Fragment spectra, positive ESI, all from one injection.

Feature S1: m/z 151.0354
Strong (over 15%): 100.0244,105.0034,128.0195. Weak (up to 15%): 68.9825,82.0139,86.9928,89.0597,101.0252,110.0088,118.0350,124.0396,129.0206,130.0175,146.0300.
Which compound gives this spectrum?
Likely magnesium adduct ion: MgC5H7N2O2+. RT = 2.3 min

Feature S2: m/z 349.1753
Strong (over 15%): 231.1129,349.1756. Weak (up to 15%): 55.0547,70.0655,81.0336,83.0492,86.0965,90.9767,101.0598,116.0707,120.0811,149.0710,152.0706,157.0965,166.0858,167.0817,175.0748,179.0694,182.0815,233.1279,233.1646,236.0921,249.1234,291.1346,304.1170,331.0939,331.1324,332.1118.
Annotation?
Tentative composition C18H25N2O5+. RT = 2.3 min.
Annotated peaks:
  m/z 349.1756 precursor
  m/z 291.1346 C15H19N2O4+ (loss of C3H6O)
  m/z 249.1234 C13H17N2O3+ (loss of C5H8O2)
  m/z 236.0921 C12H14NO4+ (loss of C6H11NO)
  m/z 233.1646 C14H21N2O+ (loss of C4H4O4)
  m/z 233.1279 C13H17N2O2+ (loss of C5H8O3)
  m/z 231.1129 C13H15N2O2+ (loss of C5H10O3)
  m/z 182.0815 C9H12NO3+ (loss of C9H13NO2)
  m/z 175.0748 C11H11O2+ (loss of C7H14N2O3)
  m/z 167.0817 C8H11N2O2+ (loss of C10H14O3)
  m/z 166.0858 C9H12NO2+ (loss of C9H13NO3)
  m/z 157.0965 C7H13N2O2+ (loss of C11H12O3)
  m/z 152.0706 C8H10NO2+ (loss of C10H15NO3)
  m/z 149.0710 C8H9N2O+
  m/z 120.0811 C8H10N+
  m/z 116.0707 C5H10NO2+
  m/z 101.0598 C5H9O2+
  m/z 86.0965 C5H12N+
  m/z 83.0492 C5H7O+
  m/z 81.0336 C5H5O+
  m/z 70.0655 C4H8N+
  m/z 55.0547 C4H7+

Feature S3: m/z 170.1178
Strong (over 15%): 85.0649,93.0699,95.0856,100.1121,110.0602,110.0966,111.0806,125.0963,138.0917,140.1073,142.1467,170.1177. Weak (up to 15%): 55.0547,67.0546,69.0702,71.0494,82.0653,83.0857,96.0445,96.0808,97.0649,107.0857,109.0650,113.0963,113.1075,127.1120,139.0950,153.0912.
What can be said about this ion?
Ion C9H16NO2+, likely [M+H]+ of C9H15NO2; structure open. RT = 2.5 min.
Annotated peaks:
  m/z 170.1177 precursor
  m/z 153.0912 C9H13O2+ (loss of NH3)
  m/z 140.1073 C8H14NO+ (loss of CH2O)
  m/z 138.0917 C8H12NO+ (loss of CH4O)
  m/z 127.1120 C8H15O+ (loss of HNCO)
  m/z 125.0963 C8H13O+ (loss of CH3NO)
  m/z 113.0963 C7H13O+ (loss of C2H3NO)
  m/z 111.0806 C7H11O+ (loss of C2H5NO)
  m/z 110.0966 C7H12N+ (loss of C2H4O2)
  m/z 110.0602 C6H8NO+ (loss of C3H8O)
  m/z 109.0650 C7H9O+ (loss of C2H7NO)
  m/z 107.0857 C8H11+ (loss of CH5NO2)
  m/z 100.1121 C6H14N+ (loss of C3H2O2)
  m/z 97.0649 C6H9O+ (loss of C3H7NO)
  m/z 96.0808 C6H10N+ (loss of C3H6O2)
  m/z 96.0445 C5H6NO+ (loss of C4H10O)
  m/z 95.0856 C7H11+ (loss of C2H5NO2)
  m/z 93.0699 C7H9+ (loss of C2H7NO2)
  m/z 85.0649 C5H9O+ (loss of C4H7NO)
  m/z 83.0857 C6H11+ (loss of C3H5NO2)
  m/z 82.0653 C5H8N+ (loss of C4H8O2)
  m/z 71.0494 C4H7O+ (loss of C5H9NO)
  m/z 69.0702 C5H9+ (loss of C4H7NO2)
  m/z 67.0546 C5H7+ (loss of C4H9NO2)
  m/z 55.0547 C4H7+ (loss of C5H9NO2)

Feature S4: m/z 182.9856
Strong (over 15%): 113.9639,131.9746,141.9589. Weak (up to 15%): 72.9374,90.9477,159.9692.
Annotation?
Reads as inorganic or metal-containing ion. RT = 2.2 min

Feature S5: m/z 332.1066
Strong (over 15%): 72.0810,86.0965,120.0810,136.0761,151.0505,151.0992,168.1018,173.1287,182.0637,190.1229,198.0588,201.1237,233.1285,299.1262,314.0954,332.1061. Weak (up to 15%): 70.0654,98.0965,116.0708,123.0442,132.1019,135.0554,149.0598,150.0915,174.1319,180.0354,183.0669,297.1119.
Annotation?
Tentative composition C16H18N3O3S+. RT = 2.4 min.
Annotated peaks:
  m/z 332.1061 precursor
  m/z 314.0954 C16H16N3O2S+ (loss of H2O)
  m/z 299.1262 C16H17N3O3+•
  m/z 297.1119 C16H15N3O3+•
  m/z 233.1285 C13H17N2O2+ (loss of C3HNOS)
  m/z 198.0588 C9H12NO2S+ (loss of C7H6N2O)
  m/z 190.1229 C12H16NO+ (loss of C4H2N2O2S)
  m/z 182.0637 C9H12NOS+ (loss of C7H6N2O2)
  m/z 180.0354 C8H8N2OS+•
  m/z 168.1018 C9H14NO2+ (loss of C7H4N2OS)
  m/z 151.0992 C9H13NO+•
  m/z 151.0505 C7H7N2O2+ (loss of C9H11NOS)
  m/z 150.0915 C9H12NO+ (loss of C7H6N2O2S)
  m/z 149.0598 C9H9O2+ (loss of C7H9N3OS)
  m/z 136.0761 C8H10NO+ (loss of C8H8N2O2S)
  m/z 135.0554 C7H7N2O+ (loss of C9H11NO2S)
  m/z 123.0442 C7H7O2+
  m/z 120.0810 C8H10N+
  m/z 116.0708 C5H10NO2+
  m/z 98.0965 C6H12N+
  m/z 86.0965 C5H12N+
  m/z 72.0810 C4H10N+
  m/z 70.0654 C4H8N+
Ranked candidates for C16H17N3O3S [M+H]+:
  COc1c(C)cnc(CS(=O)c2nc3ccc(O)cc3[nH]2)c1C (21%)
  COc1c(C)cnc(CSc2nnc(-c3ccoc3C)o2)c1C (4%)
  none of these (75%)

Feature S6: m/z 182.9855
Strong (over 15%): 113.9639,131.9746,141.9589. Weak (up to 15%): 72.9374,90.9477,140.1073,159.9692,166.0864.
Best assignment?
Reads as inorganic or metal-containing ion. RT = 2.6 min

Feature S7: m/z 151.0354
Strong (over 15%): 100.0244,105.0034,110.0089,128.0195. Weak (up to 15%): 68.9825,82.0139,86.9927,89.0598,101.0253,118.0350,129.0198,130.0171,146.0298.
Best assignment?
Likely magnesium adduct ion: MgC5H7N2O2+. RT = 2.6 min

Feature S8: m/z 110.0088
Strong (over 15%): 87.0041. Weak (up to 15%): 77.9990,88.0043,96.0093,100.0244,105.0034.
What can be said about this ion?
Likely magnesium adduct ion: MgC3H4NO2+. RT = 2.1 min

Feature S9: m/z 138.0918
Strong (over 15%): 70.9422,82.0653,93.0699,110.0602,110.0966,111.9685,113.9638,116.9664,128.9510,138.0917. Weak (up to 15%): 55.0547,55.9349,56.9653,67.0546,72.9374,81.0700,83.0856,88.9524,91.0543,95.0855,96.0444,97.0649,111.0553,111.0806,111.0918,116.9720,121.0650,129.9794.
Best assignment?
Tentative composition C8H12NO+. A better scan would help confirm this. RT = 2.2 min

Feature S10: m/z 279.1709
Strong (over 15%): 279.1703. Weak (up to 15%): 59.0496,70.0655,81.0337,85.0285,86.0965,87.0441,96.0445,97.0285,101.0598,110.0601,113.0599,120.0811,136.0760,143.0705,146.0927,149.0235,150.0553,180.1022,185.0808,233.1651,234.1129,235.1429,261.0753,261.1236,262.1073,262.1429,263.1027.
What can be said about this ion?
Tentative composition C15H23N2O3+. A better scan would help confirm this. RT = 2.2 min.
Annotated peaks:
  m/z 279.1703 precursor
  m/z 234.1129 C13H16NO3+ (loss of C2H7N)
  m/z 233.1651 C14H21N2O+ (loss of CH2O2)
  m/z 180.1022 C10H14NO2+ (loss of C5H9NO)
  m/z 150.0553 C8H8NO2+ (loss of C7H15NO)
  m/z 149.0235 C8H5O3+ (loss of C7H18N2)
  m/z 143.0705 C7H11O3+ (loss of C8H12N2)
  m/z 136.0760 C8H10NO+ (loss of C7H13NO2)
  m/z 120.0811 C8H10N+ (loss of C7H13NO3)
  m/z 113.0599 C6H9O2+ (loss of C9H14N2O)
  m/z 110.0601 C6H8NO+ (loss of C9H15NO2)
  m/z 101.0598 C5H9O2+ (loss of C10H14N2O)
  m/z 97.0285 C5H5O2+ (loss of C10H18N2O)
  m/z 96.0445 C5H6NO+ (loss of C10H17NO2)
  m/z 87.0441 C4H7O2+ (loss of C11H16N2O)
  m/z 86.0965 C5H12N+ (loss of C10H11NO3)
  m/z 85.0285 C4H5O2+ (loss of C11H18N2O)
  m/z 81.0337 C5H5O+ (loss of C10H18N2O2)
  m/z 70.0655 C4H8N+
  m/z 59.0496 C3H7O+

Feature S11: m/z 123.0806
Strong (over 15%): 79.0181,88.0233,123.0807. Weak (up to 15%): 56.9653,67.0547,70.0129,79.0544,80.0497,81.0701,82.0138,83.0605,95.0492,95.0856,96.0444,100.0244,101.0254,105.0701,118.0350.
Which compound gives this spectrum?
Ion C8H11O+, likely [M+H]+ of C8H10O; structure open. RT = 2.4 min

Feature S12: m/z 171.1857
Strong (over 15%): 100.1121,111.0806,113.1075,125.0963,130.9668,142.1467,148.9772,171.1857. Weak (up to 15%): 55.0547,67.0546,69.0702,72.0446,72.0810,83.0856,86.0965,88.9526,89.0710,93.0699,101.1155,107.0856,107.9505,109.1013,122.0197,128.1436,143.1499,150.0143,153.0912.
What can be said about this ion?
Ion C10H23N2+, likely [M+H]+ of C10H22N2; structure open. RT = 2.6 min.
Annotated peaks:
  m/z 171.1857 precursor
  m/z 128.1436 C8H18N+ (loss of C2H5N)
  m/z 113.1075 C6H13N2+ (loss of C4H10)
  m/z 100.1121 C6H14N+ (loss of C4H9N)
  m/z 93.0699 C7H9+ (loss of C3H14N2)
  m/z 86.0965 C5H12N+ (loss of C5H11N)
  m/z 83.0856 C6H11+ (loss of C4H12N2)
  m/z 72.0810 C4H10N+ (loss of C6H13N)
  m/z 69.0702 C5H9+ (loss of C5H14N2)
  m/z 67.0546 C5H7+ (loss of C5H16N2)
  m/z 55.0547 C4H7+ (loss of C6H16N2)
Ranked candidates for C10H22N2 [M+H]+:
  N,N,N',N'-tetraethylethene-1,2-diamine, CCN(C=CN(CC)CC)CC (15%)
  none of these (85%)

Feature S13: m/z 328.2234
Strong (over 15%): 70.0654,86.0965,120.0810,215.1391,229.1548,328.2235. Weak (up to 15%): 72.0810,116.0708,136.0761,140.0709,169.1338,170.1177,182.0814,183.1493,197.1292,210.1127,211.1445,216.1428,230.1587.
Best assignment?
Ion C16H30N3O4+, likely [M+H]+ of C16H29N3O4; structure open. Likely class: Carboxylic acids and derivatives. RT = 2.2 min.
Annotated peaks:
  m/z 328.2235 precursor
  m/z 229.1548 C11H21N2O3+ (loss of C5H9NO)
  m/z 215.1391 C10H19N2O3+ (loss of C6H11NO)
  m/z 211.1445 C11H19N2O2+ (loss of C5H11NO2)
  m/z 210.1127 C11H16NO3+ (loss of C5H14N2O)
  m/z 197.1292 C10H17N2O2+ (loss of C6H13NO2)
  m/z 183.1493 C10H19N2O+ (loss of C6H11NO3)
  m/z 182.0814 C9H12NO3+ (loss of C7H18N2O)
  m/z 170.1177 C9H16NO2+ (loss of C7H14N2O2)
  m/z 169.1338 C9H17N2O+ (loss of C7H13NO3)
  m/z 140.0709 C7H10NO2+ (loss of C9H20N2O2)
  m/z 136.0761 C8H10NO+ (loss of C8H20N2O3)
  m/z 120.0810 C8H10N+
  m/z 116.0708 C5H10NO2+
  m/z 86.0965 C5H12N+
  m/z 72.0810 C4H10N+
  m/z 70.0654 C4H8N+
Ranked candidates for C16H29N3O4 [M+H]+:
  Ile-Val-Pro, CCC(C)C(N)C(=O)NC(C(=O)N1CCCC1C(=O)O)C(C)C (9%)
  Ile-Pro-Val, CCC(C)C(N)C(=O)N1CCCC1C(=O)NC(C(=O)O)C(C)C (7%)
  Val-Ile-Pro, CCC(C)C(NC(=O)C(N)C(C)C)C(=O)N1CCCC1C(=O)O (3%)
  none of these (81%)

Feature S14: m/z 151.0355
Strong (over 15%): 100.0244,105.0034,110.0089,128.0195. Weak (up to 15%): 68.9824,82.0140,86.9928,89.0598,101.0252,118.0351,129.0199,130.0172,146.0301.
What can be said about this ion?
Likely magnesium adduct ion: MgC5H7N2O2+. RT = 2.1 min

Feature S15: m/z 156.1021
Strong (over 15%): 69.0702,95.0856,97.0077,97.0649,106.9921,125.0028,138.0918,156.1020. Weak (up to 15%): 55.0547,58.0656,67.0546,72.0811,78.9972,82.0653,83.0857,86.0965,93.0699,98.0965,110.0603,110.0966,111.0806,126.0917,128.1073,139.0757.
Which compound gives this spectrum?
Ion C8H14NO2+, likely [M+H]+ of C8H13NO2; structure open. RT = 2.5 min

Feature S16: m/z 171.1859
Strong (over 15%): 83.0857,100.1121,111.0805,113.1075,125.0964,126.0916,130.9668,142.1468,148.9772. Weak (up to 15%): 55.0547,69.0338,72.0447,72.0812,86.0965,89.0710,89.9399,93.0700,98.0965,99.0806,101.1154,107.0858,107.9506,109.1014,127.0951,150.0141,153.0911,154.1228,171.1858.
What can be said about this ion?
Ion C10H23N2+, likely [M+H]+ of C10H22N2; structure open. RT = 2.2 min

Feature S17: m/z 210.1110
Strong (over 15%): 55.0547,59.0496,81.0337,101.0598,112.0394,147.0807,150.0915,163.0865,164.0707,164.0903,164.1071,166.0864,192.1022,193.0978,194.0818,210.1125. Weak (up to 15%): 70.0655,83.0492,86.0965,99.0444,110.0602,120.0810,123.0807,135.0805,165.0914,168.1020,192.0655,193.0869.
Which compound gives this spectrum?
Ion C11H16NO3+, likely [M+H]+ of C11H15NO3; structure open. RT = 2.2 min.
Annotated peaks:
  m/z 210.1125 precursor
  m/z 194.0818 C10H12NO3+ (loss of CH4)
  m/z 193.0869 C11H13O3+ (loss of NH3)
  m/z 192.1022 C11H14NO2+ (loss of H2O)
  m/z 168.1020 C9H14NO2+ (loss of C2H2O)
  m/z 166.0864 C9H12NO2+ (loss of C2H4O)
  m/z 165.0914 C10H13O2+ (loss of CH3NO)
  m/z 164.1071 C10H14NO+ (loss of CH2O2)
  m/z 164.0707 C9H10NO2+ (loss of C2H6O)
  m/z 150.0915 C9H12NO+ (loss of C2H4O2)
  m/z 147.0807 C10H11O+ (loss of CH5NO2)
  m/z 135.0805 C9H11O+ (loss of C2H5NO2)
  m/z 123.0807 C8H11O+ (loss of C3H5NO2)
  m/z 120.0810 C8H10N+ (loss of C3H6O3)
  m/z 112.0394 C5H6NO2+ (loss of C6H10O)
  m/z 110.0602 C6H8NO+ (loss of C5H8O2)
  m/z 101.0598 C5H9O2+ (loss of C6H7NO)
  m/z 99.0444 C5H7O2+ (loss of C6H9NO)
  m/z 86.0965 C5H12N+ (loss of C6H4O3)
  m/z 83.0492 C5H7O+ (loss of C6H9NO2)
  m/z 81.0337 C5H5O+ (loss of C6H11NO2)
  m/z 70.0655 C4H8N+ (loss of C7H8O3)
  m/z 59.0496 C3H7O+ (loss of C8H9NO2)
  m/z 55.0547 C4H7+ (loss of C7H9NO3)

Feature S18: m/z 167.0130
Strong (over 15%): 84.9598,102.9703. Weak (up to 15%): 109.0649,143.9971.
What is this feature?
Reads as inorganic or metal-containing ion. RT = 2.5 min

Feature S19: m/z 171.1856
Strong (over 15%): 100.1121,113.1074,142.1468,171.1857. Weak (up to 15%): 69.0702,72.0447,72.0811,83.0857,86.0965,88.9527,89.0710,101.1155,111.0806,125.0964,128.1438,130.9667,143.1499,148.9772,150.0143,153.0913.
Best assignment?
Ion C10H23N2+, likely [M+H]+ of C10H22N2; structure open. RT = 2.8 min.
Annotated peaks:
  m/z 171.1857 precursor
  m/z 128.1438 C8H18N+ (loss of C2H5N)
  m/z 113.1074 C6H13N2+ (loss of C4H10)
  m/z 100.1121 C6H14N+ (loss of C4H9N)
  m/z 86.0965 C5H12N+ (loss of C5H11N)
  m/z 83.0857 C6H11+ (loss of C4H12N2)
  m/z 72.0811 C4H10N+ (loss of C6H13N)
  m/z 69.0702 C5H9+ (loss of C5H14N2)
Ranked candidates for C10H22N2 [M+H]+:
  N,N,N',N'-tetraethylethene-1,2-diamine, CCN(C=CN(CC)CC)CC (15%)
  none of these (85%)

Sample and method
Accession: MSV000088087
